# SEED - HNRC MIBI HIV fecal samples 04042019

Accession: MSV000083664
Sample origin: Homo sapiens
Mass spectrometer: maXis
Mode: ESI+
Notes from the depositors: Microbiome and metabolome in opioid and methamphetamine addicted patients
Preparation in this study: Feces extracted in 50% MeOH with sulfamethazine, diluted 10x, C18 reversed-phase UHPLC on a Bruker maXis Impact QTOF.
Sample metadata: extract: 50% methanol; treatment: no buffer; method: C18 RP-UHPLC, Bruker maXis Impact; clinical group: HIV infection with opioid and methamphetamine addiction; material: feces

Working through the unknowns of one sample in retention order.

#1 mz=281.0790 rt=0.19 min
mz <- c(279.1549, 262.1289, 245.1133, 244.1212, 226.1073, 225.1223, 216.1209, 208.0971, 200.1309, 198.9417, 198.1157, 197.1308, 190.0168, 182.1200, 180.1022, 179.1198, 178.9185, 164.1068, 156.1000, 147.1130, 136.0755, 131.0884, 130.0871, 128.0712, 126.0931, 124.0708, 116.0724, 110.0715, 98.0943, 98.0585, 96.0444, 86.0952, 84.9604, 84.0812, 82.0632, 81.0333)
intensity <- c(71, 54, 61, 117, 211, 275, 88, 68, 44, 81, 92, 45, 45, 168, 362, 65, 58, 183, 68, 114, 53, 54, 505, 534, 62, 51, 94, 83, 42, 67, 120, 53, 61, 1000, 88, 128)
By mass alone: 147.1130 C6H15N2O2+, 128.0712 C6H10NO2+, 110.0715 C5H8N3+, 84.0812 C5H10N+.

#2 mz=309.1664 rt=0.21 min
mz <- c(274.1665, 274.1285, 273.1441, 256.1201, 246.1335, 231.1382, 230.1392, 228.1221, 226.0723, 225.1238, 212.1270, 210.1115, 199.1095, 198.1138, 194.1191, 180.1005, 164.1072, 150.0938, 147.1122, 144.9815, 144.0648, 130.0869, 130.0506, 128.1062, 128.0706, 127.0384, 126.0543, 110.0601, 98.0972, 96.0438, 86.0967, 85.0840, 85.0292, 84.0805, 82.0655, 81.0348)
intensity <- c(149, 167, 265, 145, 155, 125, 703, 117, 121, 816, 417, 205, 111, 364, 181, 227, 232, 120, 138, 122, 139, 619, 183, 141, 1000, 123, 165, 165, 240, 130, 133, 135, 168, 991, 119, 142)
Likely fructosyl-lysine, NC(CCCCNCC(=O)C(O)C(O)C(O)CO)C(=O)O (C12H24N2O7, [M+H]+). Likely class: Carboxylic acids and derivatives.
Annotated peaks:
- 82.0655: C5H8N+
- 84.0805: C5H10N+
- 85.0292: C4H5O2+
- 86.0967: C5H12N+
- 96.0438: C5H6NO+
- 98.0972: C6H12N+
- 110.0601: C6H8NO+
- 127.0384: C6H7O3+
- 128.0706: C6H10NO2+
- 130.0506: C5H8NO3+
- 130.0869: C6H12NO2+
- 164.1072: C10H14NO+
- 194.1191: C11H16NO2+
- 198.1138: C10H16NO3+
- 225.1238: C11H17N2O3+ (CH8O4 lost)
- 230.1392: C11H20NO4+ (CH5NO3 lost)
- 246.1335: C11H20NO5+ (CH5NO2 lost)
- 273.1441: C12H21N2O5+ (2 H2O lost)
- 274.1285: C12H20NO6+ (H2O + NH3 lost)
Structure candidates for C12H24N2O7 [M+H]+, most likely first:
- fructosyl-lysine, NC(CCCCNCC(=O)C(O)C(O)C(O)CO)C(=O)O, p=77%
- other, p=23%

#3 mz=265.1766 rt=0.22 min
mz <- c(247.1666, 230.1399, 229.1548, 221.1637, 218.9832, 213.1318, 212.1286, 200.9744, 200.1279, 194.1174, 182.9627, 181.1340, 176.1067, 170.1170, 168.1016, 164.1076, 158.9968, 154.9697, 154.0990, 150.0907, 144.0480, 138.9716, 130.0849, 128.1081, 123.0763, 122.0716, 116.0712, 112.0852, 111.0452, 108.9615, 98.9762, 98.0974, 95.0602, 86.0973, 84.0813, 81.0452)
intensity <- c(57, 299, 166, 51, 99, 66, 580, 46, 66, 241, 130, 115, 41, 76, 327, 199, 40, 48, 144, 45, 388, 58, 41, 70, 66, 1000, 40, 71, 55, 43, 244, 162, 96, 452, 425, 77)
C11H25N2O5+; most likely C11H24N2O5 as [M+H]+. No structure assigned.
Annotated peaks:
- 81.0452: C4H5N2+
- 84.0813: C5H10N+
- 86.0973: C5H12N+
- 95.0602: C5H7N2+
- 98.0974: C6H12N+
- 111.0452: C6H7O2+
- 116.0712: C5H10NO2+
- 128.1081: C7H14NO+
- 164.1076: C10H14NO+
- 168.1016: C9H14NO2+ (C2H11NO3 lost)
- 170.1170: C9H16NO2+ (C2H9NO3 lost)
- 176.1067: C11H14NO+ (H11NO4 lost)
- 181.1340: C10H17N2O+ (CH8O4 lost)
- 194.1174: C11H16NO2+ (H9NO3 lost)
- 200.1279: C10H18NO3+ (CH7NO2 lost)
- 212.1286: C11H18NO3+ (2 H2O + NH3 lost)
- 229.1548: C11H21N2O3+ (2 H2O lost)
- 230.1399: C11H20NO4+ (H2O + NH3 lost)
- 247.1666: C11H23N2O4+ (H2O lost)
Structure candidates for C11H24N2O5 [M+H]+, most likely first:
- NCCCCCNC(C=O)C(O)C(O)C(O)CO (in silico), p=5%
- NCCCCCNCC(=O)C(O)C(O)C(O)CO (in silico), p=4%
- NCCCCCNC1C(O)OC(CO)C(O)C1O (in silico), p=3%
- other, p=88%

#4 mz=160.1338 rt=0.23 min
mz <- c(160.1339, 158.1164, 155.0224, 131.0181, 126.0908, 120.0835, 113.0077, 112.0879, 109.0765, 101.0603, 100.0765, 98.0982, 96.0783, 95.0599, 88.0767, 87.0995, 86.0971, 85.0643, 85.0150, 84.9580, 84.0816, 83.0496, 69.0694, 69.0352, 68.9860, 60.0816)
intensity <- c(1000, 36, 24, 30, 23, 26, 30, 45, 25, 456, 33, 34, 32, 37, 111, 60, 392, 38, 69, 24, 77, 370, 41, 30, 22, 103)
Composition C8H18NO2+; not identified further. A better scan would help confirm this.
Annotated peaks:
- 60.0816: C3H10N+
- 69.0694: C5H9+ (C3H9NO2 lost)
- 83.0496: C5H7O+ (C3H11NO lost)
- 84.0816: C5H10N+ (C3H8O2 lost)
- 85.0643: C5H9O+ (C3H9NO lost)
- 86.0971: C5H12N+ (C3H6O2 lost)
- 88.0767: C4H10NO+ (C4H8O lost)
- 100.0765: C5H10NO+ (C3H8O lost)
- 101.0603: C5H9O2+ (C3H9N lost)
- 126.0908: C7H12NO+ (CH6O lost)
- 160.1339: C8H18NO2+ (precursor)

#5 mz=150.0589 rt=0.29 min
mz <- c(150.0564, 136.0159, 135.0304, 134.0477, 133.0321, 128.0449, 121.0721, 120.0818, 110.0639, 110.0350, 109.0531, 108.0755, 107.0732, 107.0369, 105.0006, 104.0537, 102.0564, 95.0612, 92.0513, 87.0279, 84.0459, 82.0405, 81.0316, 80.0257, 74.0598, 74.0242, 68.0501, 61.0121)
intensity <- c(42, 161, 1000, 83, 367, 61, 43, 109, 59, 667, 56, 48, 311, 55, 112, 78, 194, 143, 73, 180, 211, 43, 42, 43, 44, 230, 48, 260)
Composition C5H12NO2S+; not identified further. Some main peaks are unassigned, so the spectrum may be mixed.

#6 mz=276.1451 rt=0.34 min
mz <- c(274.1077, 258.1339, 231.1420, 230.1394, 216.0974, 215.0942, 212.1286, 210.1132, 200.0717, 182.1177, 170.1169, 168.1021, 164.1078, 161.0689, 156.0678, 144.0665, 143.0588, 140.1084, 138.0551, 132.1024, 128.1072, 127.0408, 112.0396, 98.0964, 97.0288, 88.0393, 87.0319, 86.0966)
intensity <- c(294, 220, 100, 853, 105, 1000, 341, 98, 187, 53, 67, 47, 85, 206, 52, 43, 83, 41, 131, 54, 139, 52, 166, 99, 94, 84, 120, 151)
Composition C12H22NO6+; not identified further. A better scan would help confirm this.
Annotated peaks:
- 86.0966: C5H12N+
- 88.0393: C3H6NO2+
- 97.0288: C5H5O2+
- 98.0964: C6H12N+
- 112.0396: C5H6NO2+
- 128.1072: C7H14NO+
- 132.1024: C6H14NO2+
- 138.0551: C7H8NO2+
- 144.0665: C6H10NO3+
- 164.1078: C10H14NO+
- 168.1021: C9H14NO2+
- 182.1177: C10H16NO2+ (C2H6O4 lost)
- 210.1132: C11H16NO3+ (CH6O3 lost)
- 212.1286: C11H18NO3+ (CH2O2 + H2O lost)
- 230.1394: C11H20NO4+ (CH2O2 lost)
- 258.1339: C12H20NO5+ (H2O lost)

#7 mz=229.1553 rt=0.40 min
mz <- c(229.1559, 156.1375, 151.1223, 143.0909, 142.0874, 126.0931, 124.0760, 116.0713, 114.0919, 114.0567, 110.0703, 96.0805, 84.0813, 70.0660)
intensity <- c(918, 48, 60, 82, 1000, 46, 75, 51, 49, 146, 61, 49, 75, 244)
[M]+ of C11H21N2O3; best candidate, uncertain: Tmap, CC(C(=O)N1CCCC1C(=O)[O-])[N+](C)(C)C.
Annotated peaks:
- 70.0660: C4H8N+
- 84.0813: C5H10N+
- 96.0805: C6H10N+
- 114.0919: C6H12NO+
- 116.0713: C5H10NO2+
- 124.0760: C7H10NO+
- 142.0874: C7H12NO2+ (C4H9NO lost)
- 229.1559: C11H21N2O3+ (precursor)
Structure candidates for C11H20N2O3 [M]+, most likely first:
- Tmap, CC(C(=O)N1CCCC1C(=O)[O-])[N+](C)(C)C, p=57%
- other, p=43%

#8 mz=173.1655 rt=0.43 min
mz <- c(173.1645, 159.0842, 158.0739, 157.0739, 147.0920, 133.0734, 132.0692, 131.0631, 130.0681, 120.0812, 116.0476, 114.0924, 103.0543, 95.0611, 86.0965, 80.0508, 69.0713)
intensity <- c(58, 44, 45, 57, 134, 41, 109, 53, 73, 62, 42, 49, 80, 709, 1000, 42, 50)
C9H21N2O+; most likely C9H20N2O as [M+H]+. No structure assigned. A better scan would help confirm this.
Annotated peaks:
- 86.0965: C5H12N+ (C4H9NO lost)
- 114.0924: C6H12NO+ (C3H9N lost)
- 173.1645: C9H21N2O+ (precursor)
